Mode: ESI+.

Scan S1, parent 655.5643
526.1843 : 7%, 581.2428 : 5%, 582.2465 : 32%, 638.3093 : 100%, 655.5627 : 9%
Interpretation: Tentative composition C38H75N2O6+. Another ion of the same compound would help confirm this. Much of the strong signal is not assigned to this ion. Observed at 163 s.

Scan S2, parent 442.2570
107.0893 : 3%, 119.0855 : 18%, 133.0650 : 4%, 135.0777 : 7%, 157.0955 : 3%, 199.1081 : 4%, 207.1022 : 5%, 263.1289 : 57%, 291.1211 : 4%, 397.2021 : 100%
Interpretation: Neutral losses: C2H7N to 397.2021. Low-mass fragments fit 119.0855 C9H11+. Formula: undetermined. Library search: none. Observed at 68 s.

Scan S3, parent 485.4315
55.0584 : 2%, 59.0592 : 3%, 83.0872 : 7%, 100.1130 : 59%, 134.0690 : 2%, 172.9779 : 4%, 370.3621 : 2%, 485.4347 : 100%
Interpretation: Tentative composition C28H57N2O4+. (p = 0.59). Observed at 180 s.
Annotated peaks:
  100.1130 C6H14N+
  485.4347 precursor

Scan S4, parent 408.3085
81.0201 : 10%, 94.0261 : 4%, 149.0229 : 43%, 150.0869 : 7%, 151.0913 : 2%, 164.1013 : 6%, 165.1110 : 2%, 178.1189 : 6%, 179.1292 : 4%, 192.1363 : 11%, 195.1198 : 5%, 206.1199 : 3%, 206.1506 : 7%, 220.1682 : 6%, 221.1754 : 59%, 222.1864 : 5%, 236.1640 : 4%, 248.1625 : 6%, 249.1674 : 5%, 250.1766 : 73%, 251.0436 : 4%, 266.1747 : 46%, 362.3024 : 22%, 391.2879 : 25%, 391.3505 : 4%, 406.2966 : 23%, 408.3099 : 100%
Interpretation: Tentative composition C24H42NO4+. A better scan would help confirm this. (p = 0.62). Observed at 180 s.
Annotated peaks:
  149.0229 C8H5O3+
  179.1292 C8H19O4+
  221.1754 C11H25O4+
  222.1864 C14H24NO+
  236.1640 C14H22NO2+
  266.1747 C15H24NO3+
  391.2879 C24H39O4+
  408.3099 precursor

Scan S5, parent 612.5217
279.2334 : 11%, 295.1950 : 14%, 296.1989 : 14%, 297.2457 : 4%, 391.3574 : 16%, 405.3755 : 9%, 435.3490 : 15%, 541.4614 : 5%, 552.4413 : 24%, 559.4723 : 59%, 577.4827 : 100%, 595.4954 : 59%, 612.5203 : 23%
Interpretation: Ion C36H70NO6+, likely [M+NH4]+ of C36H66O6; structure open. (p = 0.85). Observed at 132 s.
Annotated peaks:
  279.2334 C18H31O2+
  296.1989 C17H28O4+•
  391.3574 C26H47O2+
  405.3755 C27H49O2+
  541.4614 C36H61O3+
  552.4413 C33H60O6+•
  559.4723 C36H63O4+
  577.4827 C36H65O5+
  595.4954 C36H67O6+
  612.5203 precursor

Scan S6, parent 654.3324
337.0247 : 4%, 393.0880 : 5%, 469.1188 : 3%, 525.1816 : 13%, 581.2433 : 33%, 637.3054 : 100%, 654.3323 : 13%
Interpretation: Tentatively CC(C)(C)c1ccc(OP2(=O)OCC3(CO2)COP(=O)(Oc2ccc(C(C)(C)C)cc2C(C)(C)C)OC3)c(C(C)(C)C)c1 (C33H50O8P2, [M+NH4]+). (p = 0.63). Observed at 159 s.
Annotated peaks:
  393.0880 C15H23O8P2+
  525.1816 C25H35O8P2+
  581.2433 C29H43O8P2+
  637.3054 C33H51O8P2+
  654.3323 precursor
Possible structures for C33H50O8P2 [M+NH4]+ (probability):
  CC(C)(C)c1ccc(OP2(=O)OCC3(CO2)COP(=O)(Oc2ccc(C(C)(C)C)cc2C(C)(C)C)OC3)c(C(C)(C)C)c1 0.63
  something else 0.37

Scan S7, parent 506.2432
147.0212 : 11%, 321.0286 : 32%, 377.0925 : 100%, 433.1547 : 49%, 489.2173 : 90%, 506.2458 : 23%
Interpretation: Ion C23H42NO7P2+, likely [M+NH4]+ of C23H38O7P2; structure open. (p = 0.81). Observed at 131 s.
Annotated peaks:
  147.0212 C5H8O3P+
  321.0286 C11H15O7P2+
  377.0925 C15H23O7P2+
  433.1547 C19H31O7P2+
  489.2173 C23H39O7P2+
  506.2458 precursor
Possible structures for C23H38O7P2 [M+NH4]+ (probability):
  CC(C)(C)c1cc(C(C)(C)C)c(OP2OCC3(CO2)COP(=O)(O)OC3)c(C(C)(C)C)c1 (in silico) 0.18
  something else 0.82

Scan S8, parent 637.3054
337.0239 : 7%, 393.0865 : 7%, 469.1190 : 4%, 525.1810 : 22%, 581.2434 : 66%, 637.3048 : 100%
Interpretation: Tentative composition C33H51O8P2+. Another ion of the same compound would help confirm this. (p = 0.76). Observed at 151 s.
Annotated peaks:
  337.0239 C11H15O8P2+
  393.0865 C15H23O8P2+
  469.1190 C21H27O8P2+
  525.1810 C25H35O8P2+
  581.2434 C29H43O8P2+
  637.3048 precursor

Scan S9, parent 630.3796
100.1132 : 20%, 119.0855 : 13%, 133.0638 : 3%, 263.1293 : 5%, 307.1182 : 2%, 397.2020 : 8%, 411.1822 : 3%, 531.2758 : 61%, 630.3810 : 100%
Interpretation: Low-mass fragments fit 119.0855 C9H11+, 100.1132 C6H14N+. Tentative formulas, best first: C39H52NO6+ 0.44. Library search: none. Observed at 168 s.

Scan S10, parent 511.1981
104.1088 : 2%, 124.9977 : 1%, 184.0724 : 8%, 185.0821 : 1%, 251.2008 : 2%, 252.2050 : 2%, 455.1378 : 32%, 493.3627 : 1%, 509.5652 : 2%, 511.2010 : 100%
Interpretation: Ion C23H38NaO7P2+, likely [M+Na]+ of C23H38O7P2; structure open. Another ion of the same compound would help confirm this. (p = 0.76). Observed at 131 s.
Annotated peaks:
  251.2008 C16H27O2+
  455.1378 C19H30NaO7P2+
  511.2010 precursor

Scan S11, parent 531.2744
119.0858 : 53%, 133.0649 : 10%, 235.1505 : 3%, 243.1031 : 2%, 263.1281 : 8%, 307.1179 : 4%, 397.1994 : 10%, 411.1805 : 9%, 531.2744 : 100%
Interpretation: Low-mass fragments fit 119.0858 C9H11+. Tentative formulas, best first: C28H44NaO6S+ 0.10. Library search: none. Observed at 167 s.

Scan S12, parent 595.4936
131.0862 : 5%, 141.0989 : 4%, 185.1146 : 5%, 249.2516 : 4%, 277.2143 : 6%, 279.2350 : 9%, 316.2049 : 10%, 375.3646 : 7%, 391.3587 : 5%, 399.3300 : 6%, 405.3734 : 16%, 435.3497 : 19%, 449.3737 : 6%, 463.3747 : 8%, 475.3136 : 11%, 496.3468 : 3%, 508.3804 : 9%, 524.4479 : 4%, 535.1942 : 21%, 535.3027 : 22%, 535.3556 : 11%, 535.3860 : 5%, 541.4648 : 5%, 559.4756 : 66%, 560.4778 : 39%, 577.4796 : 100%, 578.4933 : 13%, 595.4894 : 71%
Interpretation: Tentative composition C36H67O6+. A better scan would help confirm this. Observed at 127 s.

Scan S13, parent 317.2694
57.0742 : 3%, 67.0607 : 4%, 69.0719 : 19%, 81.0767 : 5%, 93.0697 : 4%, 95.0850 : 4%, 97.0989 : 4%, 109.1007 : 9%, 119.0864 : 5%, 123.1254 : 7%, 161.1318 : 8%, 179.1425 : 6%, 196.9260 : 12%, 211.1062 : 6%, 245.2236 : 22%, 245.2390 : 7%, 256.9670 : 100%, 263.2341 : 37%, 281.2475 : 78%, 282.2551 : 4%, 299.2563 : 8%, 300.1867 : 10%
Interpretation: Composition C18H37O4+; not identified further. Much of the strong signal is not assigned to this ion. Observed at 166 s.

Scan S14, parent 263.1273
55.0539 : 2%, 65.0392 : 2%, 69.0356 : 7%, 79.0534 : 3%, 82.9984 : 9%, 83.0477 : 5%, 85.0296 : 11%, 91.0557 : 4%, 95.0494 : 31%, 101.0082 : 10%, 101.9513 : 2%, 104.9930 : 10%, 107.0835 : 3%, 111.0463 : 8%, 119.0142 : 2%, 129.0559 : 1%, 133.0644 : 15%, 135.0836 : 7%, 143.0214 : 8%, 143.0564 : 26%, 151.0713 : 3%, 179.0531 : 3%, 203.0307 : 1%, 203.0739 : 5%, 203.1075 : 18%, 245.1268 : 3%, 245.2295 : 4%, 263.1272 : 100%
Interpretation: Composition C15H19O4+; not identified further. A better scan would help confirm this. Observed at 64 s.

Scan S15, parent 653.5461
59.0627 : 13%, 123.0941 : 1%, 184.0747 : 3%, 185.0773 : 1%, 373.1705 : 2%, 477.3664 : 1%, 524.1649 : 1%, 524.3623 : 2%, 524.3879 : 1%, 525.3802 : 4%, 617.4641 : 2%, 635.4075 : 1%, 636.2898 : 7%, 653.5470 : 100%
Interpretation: Tentative composition C38H73N2O6+. Another ion of the same compound would help confirm this. Observed at 140 s.

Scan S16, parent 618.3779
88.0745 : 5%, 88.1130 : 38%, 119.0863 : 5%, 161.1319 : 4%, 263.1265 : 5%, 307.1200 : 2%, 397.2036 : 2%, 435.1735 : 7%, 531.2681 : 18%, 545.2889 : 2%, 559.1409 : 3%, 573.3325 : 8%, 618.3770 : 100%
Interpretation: Low-mass fragments fit 119.0863 C9H11+, 88.1130 C5H14N+. Formula: undetermined. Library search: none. Observed at 181 s.

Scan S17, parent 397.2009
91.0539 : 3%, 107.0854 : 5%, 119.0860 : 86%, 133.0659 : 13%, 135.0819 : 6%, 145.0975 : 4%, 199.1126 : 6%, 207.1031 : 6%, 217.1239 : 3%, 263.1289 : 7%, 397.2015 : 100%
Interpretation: Composition C24H29O5+; not identified further. (p = 0.94). Observed at 49 s.
Annotated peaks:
  107.0854 C8H11+
  119.0860 C9H11+
  133.0659 C9H9O+
  199.1126 C14H15O+
  207.1031 C12H15O3+
  263.1289 C15H19O4+
  397.2015 precursor
Possible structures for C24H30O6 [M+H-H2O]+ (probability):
  Dimethyldibenzylidene sorbitol, Cc1ccc(C2OC3COC(c4ccc(C)c(C)c4)OC3C(C(O)CO)O2)cc1C 0.21
  Cc1ccc(C)c(C2OC3COC(c4cc(C)ccc4C)OC3C(C(O)CO)O2)c1 0.04
  something else 0.75

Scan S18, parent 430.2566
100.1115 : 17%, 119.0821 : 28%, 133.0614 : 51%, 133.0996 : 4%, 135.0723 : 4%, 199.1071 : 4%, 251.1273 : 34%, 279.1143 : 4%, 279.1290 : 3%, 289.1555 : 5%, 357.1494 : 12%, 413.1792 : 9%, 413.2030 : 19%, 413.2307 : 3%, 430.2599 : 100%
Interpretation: Low-mass fragments fit 100.1115 C6H14N+. Tentative formulas, best first: C20H36N3O7+ 0.10. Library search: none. Observed at 63 s.

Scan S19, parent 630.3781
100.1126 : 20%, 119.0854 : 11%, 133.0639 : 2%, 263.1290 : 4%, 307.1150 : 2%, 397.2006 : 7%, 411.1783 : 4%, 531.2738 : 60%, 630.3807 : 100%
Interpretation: Low-mass fragments fit 119.0854 C9H11+, 100.1126 C6H14N+. Tentative formulas, best first: C32H57NO9P+ 0.47. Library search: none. Observed at 181 s.

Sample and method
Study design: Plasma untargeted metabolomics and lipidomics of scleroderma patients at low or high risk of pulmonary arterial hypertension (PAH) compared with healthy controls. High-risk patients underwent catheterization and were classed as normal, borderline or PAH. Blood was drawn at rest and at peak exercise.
Method: reversed-phase LC-MS, positive mode, QTOF
Run type: pooled QC
Data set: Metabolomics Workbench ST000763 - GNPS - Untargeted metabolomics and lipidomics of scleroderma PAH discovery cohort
